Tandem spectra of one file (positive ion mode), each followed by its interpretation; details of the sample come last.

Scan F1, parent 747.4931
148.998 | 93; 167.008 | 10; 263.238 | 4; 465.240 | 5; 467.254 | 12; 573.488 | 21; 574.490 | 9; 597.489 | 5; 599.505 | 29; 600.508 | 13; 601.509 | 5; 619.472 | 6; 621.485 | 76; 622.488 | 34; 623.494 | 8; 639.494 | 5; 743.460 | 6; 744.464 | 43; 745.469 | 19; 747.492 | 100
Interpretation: Likely formula C41H73O8P ([M+Na]+, ion C41H73NaO8P+). Class: Glycerophospholipids. Confidence 0.95. Elutes at 679 s.
Structure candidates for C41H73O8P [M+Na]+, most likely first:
  CCC=CCC=CCC=CCCCCCCCC(=O)OC(COC(=O)CCCCCCCC=CCCCCCCCC)COP(=O)(O)OCC (24%)
  CCCC=CCC=CCCCCCCCC(=O)OCC(COP(=O)(O)OCC)OC(=O)CCCCCCCCCC=CCC=CCCCCC (7%)
  none of these (69%)
Annotated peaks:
  747.492: C41H73NaO8P+ precursor
  599.505: C39H67O4+
  597.489: C39H65O4+
  573.488: C37H65O4+
  467.254: C23H41NaO6P+
  263.238: C18H31O+
  167.008: C2H9NaO5P+
  148.998: C2H7NaO4P+

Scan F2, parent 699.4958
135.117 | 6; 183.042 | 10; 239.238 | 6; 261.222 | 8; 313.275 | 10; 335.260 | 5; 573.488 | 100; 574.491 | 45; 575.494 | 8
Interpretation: Tentatively CCC=CCC=CCC=CCCCCCCCC(=O)OC(COC(=O)CCCCCCCCCCCCCCC)COP(=O)(O)OCC or a related isomer (C39H71O8P, [M+H]+). Class: Glycerophospholipids. Confidence 0.68. Elutes at 654 s.
Structure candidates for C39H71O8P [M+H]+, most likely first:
  CCC=CCC=CCC=CCCCCCCCC(=O)OC(COC(=O)CCCCCCCCCCCCCCC)COP(=O)(O)OCC (68%)
  CCC=CCC=CCC=CCCCCCCCC(=O)OCC(COP(=O)(O)OCC)OC(=O)CCCCCCCCCCCCCCC (in silico) (4%)
  none of these (28%)
Annotated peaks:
  573.488: C37H65O4+
  335.260: C21H35O3+
  313.275: C19H37O3+
  261.222: C18H29O+
  183.042: C5H12O5P+
  135.117: C10H15+

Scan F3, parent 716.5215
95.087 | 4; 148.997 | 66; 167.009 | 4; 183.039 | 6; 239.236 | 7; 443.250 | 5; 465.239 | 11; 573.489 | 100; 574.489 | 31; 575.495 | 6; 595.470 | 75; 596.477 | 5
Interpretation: Tentatively CCC=CCC=CCC=CCCCCCCCC(=O)OC(COC(=O)CCCCCCCCCCCCCCC)COP(=O)(O)OCC or a related isomer (C39H71O8P, [M+NH4]+). Confidence 0.67. Elutes at 712 s.
Structure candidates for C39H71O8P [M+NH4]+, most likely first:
  CCC=CCC=CCC=CCCCCCCCC(=O)OC(COC(=O)CCCCCCCCCCCCCCC)COP(=O)(O)OCC (67%)
  none of these (33%)
Annotated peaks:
  595.470: C32H68O7P+
  573.489: C37H65O4+

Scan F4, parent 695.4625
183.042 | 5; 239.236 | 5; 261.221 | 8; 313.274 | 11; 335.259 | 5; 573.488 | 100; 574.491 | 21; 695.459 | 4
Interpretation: Likely formula C37H69O8P ([M+Na]+, ion C37H69NaO8P+). A better scan would help confirm this. Confidence 0.71. Elutes at 669 s.
Annotated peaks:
  695.459: C37H69NaO8P+ precursor
  573.488: C35H66NaO4+
  335.259: C21H35O3+
  313.274: C19H37O3+
  261.221: C18H29O+

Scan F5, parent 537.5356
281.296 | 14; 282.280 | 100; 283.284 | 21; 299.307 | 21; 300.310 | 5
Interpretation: Tentatively N-[2-(hexadecanoylamino)ethyl]hexadecanamide, CCCCCCCCCCCCCCCC(=O)NCCNC(=O)CCCCCCCCCCCCCCC or a related isomer (C34H68N2O2, [M+H]+). Class: Fatty Acyls. Confidence 0.68. Elutes at 720 s.
Structure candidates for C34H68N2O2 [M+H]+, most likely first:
  N-[2-(hexadecanoylamino)ethyl]hexadecanamide, CCCCCCCCCCCCCCCC(=O)NCCNC(=O)CCCCCCCCCCCCCCC (68%)
  none of these (32%)
Annotated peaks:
  299.307: C18H39N2O+
  282.280: C18H36NO+
  281.296: C18H37N2+

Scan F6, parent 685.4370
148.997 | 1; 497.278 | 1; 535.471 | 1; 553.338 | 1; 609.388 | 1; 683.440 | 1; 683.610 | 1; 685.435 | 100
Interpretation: Ion formula probably C42H63NaO4P+. This ion alone may not settle the call. Elutes at 708 s.

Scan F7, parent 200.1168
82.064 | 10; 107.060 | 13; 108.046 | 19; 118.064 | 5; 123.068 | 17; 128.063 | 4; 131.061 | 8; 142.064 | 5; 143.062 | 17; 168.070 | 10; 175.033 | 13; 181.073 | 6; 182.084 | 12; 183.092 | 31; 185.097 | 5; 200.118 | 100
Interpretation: Likely formula C12H13N3 ([M+H]+, ion C12H14N3+). Elutes at 670 s.

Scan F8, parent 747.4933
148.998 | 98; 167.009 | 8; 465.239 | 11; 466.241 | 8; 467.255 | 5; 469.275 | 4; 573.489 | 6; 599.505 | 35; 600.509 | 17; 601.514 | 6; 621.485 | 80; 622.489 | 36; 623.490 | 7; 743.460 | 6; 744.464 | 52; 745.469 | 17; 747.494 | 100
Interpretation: Likely formula C41H73O8P ([M+Na]+, ion C41H73NaO8P+). Confidence 0.96. Elutes at 710 s.
Structure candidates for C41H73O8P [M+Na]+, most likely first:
  CCC=CCC=CCC=CCCCCCCCC(=O)OC(COC(=O)CCCCCCCC=CCCCCCCCC)COP(=O)(O)OCC (24%)
  CCCC=CCC=CCCCCCCCC(=O)OCC(COP(=O)(O)OCC)OC(=O)CCCCCCCCCC=CCC=CCCCCC (7%)
  none of these (69%)
Annotated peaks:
  747.494: C41H73NaO8P+ precursor
  599.505: C39H67O4+
  573.489: C37H65O4+
  465.239: C23H39NaO6P+
  167.009: C2H9NaO5P+
  148.998: C2H7NaO4P+

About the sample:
Source given for the study: food metagenome
MS platform: maXis
Run details: food category: food_source_plant; material: Apple_raw; setting: solid material, frozen; extract: ethanol-water (19:1); method: C18 reverse phase UHPLC, ESI positive, Bruker maXis impact HD
Project: GFOP - Food - Beverage - Data set 1
